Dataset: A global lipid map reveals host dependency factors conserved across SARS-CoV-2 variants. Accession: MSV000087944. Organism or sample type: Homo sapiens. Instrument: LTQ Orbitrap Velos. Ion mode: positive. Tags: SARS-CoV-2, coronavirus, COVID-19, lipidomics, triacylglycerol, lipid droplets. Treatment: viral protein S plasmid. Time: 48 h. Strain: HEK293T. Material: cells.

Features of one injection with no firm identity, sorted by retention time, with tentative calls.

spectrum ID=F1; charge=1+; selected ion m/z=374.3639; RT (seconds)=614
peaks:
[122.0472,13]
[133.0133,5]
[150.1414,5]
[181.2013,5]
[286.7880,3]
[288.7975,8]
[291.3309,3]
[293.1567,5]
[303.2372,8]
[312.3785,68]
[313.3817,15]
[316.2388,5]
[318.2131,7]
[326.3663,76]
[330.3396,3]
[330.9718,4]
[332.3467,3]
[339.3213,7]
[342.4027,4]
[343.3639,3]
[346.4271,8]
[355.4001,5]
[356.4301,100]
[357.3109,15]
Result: Tentative composition C22H48NO3+. A better scan would help confirm this. Much of the strong signal is not assigned to this ion.

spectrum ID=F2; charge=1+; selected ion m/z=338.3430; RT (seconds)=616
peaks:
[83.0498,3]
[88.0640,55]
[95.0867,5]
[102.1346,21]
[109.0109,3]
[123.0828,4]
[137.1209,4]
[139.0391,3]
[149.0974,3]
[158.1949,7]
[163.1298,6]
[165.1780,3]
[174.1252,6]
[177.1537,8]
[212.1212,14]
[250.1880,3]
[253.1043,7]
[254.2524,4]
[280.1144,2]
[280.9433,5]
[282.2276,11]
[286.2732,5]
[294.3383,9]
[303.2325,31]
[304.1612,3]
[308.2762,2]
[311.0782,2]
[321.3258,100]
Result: Tentative composition C22H44NO+. A better scan would help confirm this. Much of the strong signal is not assigned to this ion.

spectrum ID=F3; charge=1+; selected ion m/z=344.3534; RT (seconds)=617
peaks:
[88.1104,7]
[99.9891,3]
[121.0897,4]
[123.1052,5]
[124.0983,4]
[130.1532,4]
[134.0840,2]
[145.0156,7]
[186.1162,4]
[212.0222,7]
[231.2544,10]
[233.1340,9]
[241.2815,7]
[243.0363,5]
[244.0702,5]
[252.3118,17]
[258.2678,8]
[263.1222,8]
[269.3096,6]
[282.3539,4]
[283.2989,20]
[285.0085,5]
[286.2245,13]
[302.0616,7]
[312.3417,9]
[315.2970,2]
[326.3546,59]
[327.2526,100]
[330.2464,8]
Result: Tentative composition C21H46NO2+. Much of the strong signal is not assigned to this ion.

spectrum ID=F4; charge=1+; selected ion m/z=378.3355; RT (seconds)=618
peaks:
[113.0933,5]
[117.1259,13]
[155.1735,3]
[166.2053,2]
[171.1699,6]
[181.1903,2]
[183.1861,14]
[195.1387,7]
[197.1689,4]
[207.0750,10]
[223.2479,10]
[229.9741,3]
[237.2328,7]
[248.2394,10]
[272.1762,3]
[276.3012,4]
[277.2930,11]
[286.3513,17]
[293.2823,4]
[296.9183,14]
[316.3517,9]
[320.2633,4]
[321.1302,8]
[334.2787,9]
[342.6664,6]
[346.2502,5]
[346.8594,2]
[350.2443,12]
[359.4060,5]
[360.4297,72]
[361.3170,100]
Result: Tentative composition C22H45NNaO2+. This ion alone may not settle the call. Much of the strong signal is not assigned to this ion.

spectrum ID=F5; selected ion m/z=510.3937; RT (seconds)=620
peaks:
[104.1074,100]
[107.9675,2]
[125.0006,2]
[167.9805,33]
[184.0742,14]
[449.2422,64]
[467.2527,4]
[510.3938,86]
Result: A weak lead: LPC O-18:0, C26H56NO6P, [M+H]+.
Annotated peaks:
510.3938 C26H57NO6P+ precursor
184.0742 C5H15NO4P+
104.1074 C5H14NO+

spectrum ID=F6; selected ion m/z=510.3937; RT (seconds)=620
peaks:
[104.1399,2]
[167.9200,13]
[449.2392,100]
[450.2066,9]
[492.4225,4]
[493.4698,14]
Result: Tentative composition C26H57NO6P+. Much of the strong signal is not assigned to this ion.

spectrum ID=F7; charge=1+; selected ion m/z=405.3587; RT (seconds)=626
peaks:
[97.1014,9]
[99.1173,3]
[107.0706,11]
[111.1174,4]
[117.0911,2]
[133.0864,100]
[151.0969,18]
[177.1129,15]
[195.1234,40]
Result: Ion C23H49O5+, likely [M+H]+ of C23H48O5; structure open. Class: Organooxygen compounds.
Structure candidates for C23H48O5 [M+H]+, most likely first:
2-[2-[2-(2-pentadecoxyethoxy)ethoxy]ethoxy]ethanol, CCCCCCCCCCCCCCCOCCOCCOCCOCCO: 0.30
none of these: 0.70
Annotated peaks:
195.1234 C8H19O5+
151.0969 C6H15O4+
107.0706 C4H11O3+
97.1014 C7H13+

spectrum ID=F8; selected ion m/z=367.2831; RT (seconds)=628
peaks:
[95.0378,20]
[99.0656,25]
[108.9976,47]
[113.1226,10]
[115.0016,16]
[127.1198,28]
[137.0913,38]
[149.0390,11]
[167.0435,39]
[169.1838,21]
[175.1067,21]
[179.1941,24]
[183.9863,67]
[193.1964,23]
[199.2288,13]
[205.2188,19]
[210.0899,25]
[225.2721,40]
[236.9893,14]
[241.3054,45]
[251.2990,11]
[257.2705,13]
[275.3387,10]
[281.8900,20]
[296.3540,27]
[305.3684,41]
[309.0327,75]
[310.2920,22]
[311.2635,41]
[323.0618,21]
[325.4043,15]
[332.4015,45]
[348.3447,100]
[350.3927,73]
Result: Ion formula C20H40NaO4+; adduct and structure open. This ion alone may not settle the call. Much of the strong signal is not assigned to this ion.

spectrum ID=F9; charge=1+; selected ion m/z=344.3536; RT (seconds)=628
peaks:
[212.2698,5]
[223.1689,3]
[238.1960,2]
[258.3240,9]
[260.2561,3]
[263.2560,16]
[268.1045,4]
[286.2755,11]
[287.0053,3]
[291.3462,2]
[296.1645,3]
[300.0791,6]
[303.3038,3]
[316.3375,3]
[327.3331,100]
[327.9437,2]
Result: Tentative composition C21H46NO2+. Much of the strong signal is not assigned to this ion.

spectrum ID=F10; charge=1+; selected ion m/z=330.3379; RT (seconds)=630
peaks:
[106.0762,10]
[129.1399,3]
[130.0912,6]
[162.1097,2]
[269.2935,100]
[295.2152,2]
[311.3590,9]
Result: Tentative composition C20H44NO2+. Much of the strong signal is not assigned to this ion.

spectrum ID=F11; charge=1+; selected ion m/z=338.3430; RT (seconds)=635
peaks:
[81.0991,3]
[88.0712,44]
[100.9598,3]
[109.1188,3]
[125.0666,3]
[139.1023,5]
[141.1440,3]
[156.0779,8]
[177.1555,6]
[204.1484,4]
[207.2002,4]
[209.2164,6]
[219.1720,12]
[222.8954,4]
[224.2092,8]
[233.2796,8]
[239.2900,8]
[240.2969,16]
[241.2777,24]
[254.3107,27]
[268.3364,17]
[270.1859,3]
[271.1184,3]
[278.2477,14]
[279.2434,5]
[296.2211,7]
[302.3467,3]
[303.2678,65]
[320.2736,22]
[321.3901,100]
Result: Tentative composition C22H44NO+. A better scan would help confirm this. Much of the strong signal is not assigned to this ion.

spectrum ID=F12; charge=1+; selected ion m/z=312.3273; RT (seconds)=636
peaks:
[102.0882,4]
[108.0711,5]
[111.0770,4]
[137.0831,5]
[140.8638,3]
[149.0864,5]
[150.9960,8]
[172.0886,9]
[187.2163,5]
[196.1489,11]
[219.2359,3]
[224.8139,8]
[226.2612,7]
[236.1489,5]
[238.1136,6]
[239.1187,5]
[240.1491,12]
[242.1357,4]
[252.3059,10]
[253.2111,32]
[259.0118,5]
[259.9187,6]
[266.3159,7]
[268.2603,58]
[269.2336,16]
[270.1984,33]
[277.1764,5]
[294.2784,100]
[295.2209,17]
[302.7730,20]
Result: Tentative composition C20H42NO+. A better scan would help confirm this. Much of the strong signal is not assigned to this ion.

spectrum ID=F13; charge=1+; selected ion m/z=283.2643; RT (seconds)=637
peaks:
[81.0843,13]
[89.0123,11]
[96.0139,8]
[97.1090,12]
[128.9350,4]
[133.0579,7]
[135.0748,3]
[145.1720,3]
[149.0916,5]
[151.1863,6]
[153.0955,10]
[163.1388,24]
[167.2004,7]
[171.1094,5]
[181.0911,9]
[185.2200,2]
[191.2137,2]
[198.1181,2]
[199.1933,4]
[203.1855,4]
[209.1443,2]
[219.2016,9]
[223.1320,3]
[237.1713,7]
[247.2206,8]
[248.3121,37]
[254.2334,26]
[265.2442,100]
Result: Tentative composition C18H35O2+. Much of the strong signal is not assigned to this ion.

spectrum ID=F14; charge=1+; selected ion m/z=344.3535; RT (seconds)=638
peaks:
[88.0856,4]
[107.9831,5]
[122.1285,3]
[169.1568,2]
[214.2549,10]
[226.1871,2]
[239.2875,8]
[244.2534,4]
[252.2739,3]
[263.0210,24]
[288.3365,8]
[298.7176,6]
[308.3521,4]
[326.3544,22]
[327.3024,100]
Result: Tentative composition C21H46NO2+. Much of the strong signal is not assigned to this ion.

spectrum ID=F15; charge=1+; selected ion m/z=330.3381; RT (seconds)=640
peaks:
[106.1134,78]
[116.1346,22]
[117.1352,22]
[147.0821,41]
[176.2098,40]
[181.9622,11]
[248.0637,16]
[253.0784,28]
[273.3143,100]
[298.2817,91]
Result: Tentative composition C20H44NO2+. Much of the strong signal is not assigned to this ion.

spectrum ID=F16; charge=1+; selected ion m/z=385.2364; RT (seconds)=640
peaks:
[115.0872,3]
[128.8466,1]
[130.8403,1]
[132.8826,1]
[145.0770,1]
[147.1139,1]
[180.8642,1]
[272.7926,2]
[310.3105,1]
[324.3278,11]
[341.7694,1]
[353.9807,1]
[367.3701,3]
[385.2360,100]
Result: Fragments with one fitting formula: 147.1139 C6H15N2O2+, 145.0770 C9H9N2+, 115.0872 C5H11N2O+. No confident formula. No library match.
